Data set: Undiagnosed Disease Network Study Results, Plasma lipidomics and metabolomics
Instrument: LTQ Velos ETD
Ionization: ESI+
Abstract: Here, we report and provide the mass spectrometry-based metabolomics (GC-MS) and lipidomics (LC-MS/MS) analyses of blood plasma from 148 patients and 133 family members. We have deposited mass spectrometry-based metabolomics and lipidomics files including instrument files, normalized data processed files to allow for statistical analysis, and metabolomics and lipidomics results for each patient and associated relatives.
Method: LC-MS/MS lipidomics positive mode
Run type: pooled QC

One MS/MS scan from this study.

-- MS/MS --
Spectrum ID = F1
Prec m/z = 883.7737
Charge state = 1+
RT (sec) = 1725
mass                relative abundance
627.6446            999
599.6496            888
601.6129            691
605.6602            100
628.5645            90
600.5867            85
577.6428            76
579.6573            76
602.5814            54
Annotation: C55H104NaO6+; most likely C55H104O6 as [M+Na]+. No structure assigned. A better scan would help confirm this.
Peaks: 605.6602 C42H85O+
